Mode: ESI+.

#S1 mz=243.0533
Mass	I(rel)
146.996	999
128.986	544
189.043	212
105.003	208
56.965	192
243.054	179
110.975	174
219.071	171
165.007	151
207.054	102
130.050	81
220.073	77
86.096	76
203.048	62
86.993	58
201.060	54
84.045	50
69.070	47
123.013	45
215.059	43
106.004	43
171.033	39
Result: Precursor loses C6H6 to 165.007. Fragments with one fitting formula: 130.050 C5H8NO3+, 84.045 C4H6NO+. Tentative formulas, best first: C8H11N4O3S+ 0.49. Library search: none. Retention time: 1.6 min.

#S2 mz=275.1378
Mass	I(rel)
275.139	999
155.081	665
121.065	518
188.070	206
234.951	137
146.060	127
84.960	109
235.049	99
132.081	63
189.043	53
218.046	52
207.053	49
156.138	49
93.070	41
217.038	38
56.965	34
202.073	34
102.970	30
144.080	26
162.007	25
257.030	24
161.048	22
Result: C15H19N2O3+; most likely C15H18N2O3 as [M+H]+. No structure assigned. This scan alone may not settle the call. Retention time: 1.6 min.

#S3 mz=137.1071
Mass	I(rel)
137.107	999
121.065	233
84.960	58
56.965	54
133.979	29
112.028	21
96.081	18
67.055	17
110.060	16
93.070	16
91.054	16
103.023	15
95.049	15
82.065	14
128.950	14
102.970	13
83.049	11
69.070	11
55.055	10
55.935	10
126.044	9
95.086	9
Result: Best ion formula, uncertain: C8H13N2+. Another ion of the same compound would help confirm this. Retention time: 1.3 min.

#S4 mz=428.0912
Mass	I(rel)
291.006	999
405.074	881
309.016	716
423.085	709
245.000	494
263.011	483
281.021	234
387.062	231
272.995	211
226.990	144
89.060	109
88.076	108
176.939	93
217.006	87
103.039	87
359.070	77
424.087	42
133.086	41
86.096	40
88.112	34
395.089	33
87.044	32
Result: Fragments with one fitting formula: 103.039 C4H7O3+, 89.060 C4H9O2+, 88.076 C4H10NO+. Formula: undetermined. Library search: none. Retention time: 1.7 min.

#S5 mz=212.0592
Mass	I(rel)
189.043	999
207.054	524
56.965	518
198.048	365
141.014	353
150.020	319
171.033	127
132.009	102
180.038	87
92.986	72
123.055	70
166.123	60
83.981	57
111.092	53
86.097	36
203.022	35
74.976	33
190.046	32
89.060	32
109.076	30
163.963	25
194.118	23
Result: Fragments with one fitting formula: 123.055 C6H7N2O+, 111.092 C6H11N2+. Formula: undetermined. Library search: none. Retention time: 1.6 min.

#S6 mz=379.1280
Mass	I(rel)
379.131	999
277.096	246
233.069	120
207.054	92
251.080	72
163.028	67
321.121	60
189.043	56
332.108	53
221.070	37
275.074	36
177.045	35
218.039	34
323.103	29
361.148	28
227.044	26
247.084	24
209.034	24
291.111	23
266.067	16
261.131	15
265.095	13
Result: Reads as metal adduct ion. Retention time: 1.6 min.

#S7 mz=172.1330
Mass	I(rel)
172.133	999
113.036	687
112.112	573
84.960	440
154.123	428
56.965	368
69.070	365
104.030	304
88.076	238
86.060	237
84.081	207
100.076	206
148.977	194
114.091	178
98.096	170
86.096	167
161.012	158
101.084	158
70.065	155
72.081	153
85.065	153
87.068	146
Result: Precursor loses H2O to 154.123, C2H4O2 to 112.112. C9H18NO2+; most likely C9H17NO2 as [M+H]+. No structure assigned. Retention time: 1.4 min.

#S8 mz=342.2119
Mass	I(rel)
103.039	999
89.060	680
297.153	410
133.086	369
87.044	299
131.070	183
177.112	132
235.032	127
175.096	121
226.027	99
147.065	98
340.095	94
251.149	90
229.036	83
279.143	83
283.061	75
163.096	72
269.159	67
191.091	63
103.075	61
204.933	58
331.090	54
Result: Precursor loses C2H7N to 297.153. [M+NH4]+ of C14H28O8; a weak lead is CCOC(=O)COCCOCCOCCOCCOCCO or something close to it. Retention time: 1.6 min.
Ranked candidates for C14H28O8 [M+NH4]+: 42% CCOC(=O)COCCOCCOCCOCCOCCO; 58% not listed

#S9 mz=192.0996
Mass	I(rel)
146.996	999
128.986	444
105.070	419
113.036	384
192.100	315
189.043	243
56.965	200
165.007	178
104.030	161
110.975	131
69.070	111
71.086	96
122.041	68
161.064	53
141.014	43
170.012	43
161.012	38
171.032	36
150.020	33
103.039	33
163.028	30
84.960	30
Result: Best ion formula, uncertain: C9H15NNaO2+. Another ion of the same compound would help confirm this. Some main peaks are unassigned, so the spectrum may be mixed. Retention time: 1.6 min.

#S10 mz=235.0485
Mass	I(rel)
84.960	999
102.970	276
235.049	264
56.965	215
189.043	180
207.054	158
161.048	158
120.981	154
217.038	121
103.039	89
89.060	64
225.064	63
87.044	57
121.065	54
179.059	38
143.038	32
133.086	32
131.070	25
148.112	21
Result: Likely calcium adduct ion: CaC7H15O6+. Retention time: 1.4 min.

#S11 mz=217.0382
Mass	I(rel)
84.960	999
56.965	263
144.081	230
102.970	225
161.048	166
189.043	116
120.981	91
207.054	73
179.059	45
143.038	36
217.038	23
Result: Likely calcium adduct ion: CaC7H13O5+. Retention time: 1.4 min.

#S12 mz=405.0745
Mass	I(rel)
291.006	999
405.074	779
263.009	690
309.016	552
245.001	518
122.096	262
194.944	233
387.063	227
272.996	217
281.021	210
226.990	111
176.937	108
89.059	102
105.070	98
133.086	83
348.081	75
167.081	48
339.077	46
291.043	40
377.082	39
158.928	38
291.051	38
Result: Precursor loses H2O to 387.063. Fragments with one fitting formula: 122.096 C8H12N+, 105.070 C8H9+, 89.059 C4H9O2+. Tentative formulas, best first: C18H17N2O7S+ 0.88. If right, neutral C18H16N2O7S, [M+H]+. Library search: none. Retention time: 1.6 min.

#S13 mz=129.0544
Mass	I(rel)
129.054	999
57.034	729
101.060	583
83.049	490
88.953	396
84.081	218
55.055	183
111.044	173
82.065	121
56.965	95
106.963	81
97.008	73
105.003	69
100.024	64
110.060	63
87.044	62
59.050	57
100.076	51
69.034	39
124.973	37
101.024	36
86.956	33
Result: Precursor loses H2O to 111.044, CO to 101.060, CH2O2 to 83.049, C2H2O3 to 55.055. Fragments with one fitting formula: 101.060 C5H9O2+, 83.049 C5H7O+, 57.034 C3H5O+. Formula: undetermined. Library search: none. Retention time: 1.3 min.

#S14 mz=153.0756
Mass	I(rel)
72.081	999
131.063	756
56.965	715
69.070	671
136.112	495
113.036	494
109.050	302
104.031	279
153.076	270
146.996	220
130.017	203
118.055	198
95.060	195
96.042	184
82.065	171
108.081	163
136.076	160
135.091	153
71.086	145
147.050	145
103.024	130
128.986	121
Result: Fragments with one fitting formula: 109.050 C3H9O4+, 95.060 C5H7N2+, 82.065 C5H8N+. Formula: undetermined. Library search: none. Retention time: 1.5 min.

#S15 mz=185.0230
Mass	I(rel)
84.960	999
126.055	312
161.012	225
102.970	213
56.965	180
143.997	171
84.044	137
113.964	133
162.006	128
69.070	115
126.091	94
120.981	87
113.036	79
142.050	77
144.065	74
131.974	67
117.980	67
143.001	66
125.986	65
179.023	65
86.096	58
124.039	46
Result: Likely calcium adduct ion: CaC5H9N2O3+. Retention time: 1.5 min.

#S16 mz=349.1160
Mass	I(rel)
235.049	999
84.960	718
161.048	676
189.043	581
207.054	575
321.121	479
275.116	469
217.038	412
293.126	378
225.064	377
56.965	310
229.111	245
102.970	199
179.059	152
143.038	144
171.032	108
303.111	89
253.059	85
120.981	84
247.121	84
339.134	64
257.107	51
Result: Likely calcium adduct ion: CaC13H25O8+. Retention time: 1.6 min.

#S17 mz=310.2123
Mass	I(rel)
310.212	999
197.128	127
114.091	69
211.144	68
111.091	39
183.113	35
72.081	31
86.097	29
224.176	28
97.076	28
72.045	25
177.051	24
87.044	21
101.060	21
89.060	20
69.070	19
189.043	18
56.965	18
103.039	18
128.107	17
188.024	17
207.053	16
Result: Fragments with one fitting formula: 114.091 C6H12NO+, 111.091 C6H11N2+, 72.081 C4H10N+. Tentative formulas, best first: C16H28N3O3+ 0.62. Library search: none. Retention time: 1.4 min.

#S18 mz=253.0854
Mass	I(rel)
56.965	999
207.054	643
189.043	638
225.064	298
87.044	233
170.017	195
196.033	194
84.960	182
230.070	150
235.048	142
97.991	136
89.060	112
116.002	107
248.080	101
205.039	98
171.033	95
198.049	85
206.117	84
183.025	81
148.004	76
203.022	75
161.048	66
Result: Likely calcium adduct ion: CaC10H17N2O3+. Retention time: 1.7 min.

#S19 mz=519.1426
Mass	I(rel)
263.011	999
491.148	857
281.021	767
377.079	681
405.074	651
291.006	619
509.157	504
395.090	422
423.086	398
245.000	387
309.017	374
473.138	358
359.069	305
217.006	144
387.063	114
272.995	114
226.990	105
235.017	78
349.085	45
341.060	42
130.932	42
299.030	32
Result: Precursor loses CO to 491.148, CH2O2 to 473.138. Tentative formulas, best first: C24H27N2O9S+ 0.43. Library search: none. Retention time: 1.6 min.

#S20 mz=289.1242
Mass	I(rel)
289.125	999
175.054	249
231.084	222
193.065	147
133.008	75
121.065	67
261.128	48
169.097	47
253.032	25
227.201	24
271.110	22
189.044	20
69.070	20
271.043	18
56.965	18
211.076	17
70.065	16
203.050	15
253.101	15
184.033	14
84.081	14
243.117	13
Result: Best ion formula, uncertain: C11H22NaO7+. Another ion of the same compound would help confirm this. Retention time: 1.6 min.

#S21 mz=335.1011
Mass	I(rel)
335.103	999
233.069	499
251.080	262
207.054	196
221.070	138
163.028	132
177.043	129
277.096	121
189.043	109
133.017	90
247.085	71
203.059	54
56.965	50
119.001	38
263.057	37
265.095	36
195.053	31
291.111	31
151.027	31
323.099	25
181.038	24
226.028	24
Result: Reads as metal adduct ion. Retention time: 1.5 min.

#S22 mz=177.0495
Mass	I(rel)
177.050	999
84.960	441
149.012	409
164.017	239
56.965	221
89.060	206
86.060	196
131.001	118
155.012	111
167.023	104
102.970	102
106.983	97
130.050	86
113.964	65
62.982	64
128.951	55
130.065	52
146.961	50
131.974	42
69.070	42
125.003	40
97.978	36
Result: Fragments with one fitting formula: 130.065 C9H8N+, 130.050 C5H8NO3+. Formula: undetermined. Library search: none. Retention time: 1.4 min.

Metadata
Source: Homo sapiens
MS platform: Q Exactive
Study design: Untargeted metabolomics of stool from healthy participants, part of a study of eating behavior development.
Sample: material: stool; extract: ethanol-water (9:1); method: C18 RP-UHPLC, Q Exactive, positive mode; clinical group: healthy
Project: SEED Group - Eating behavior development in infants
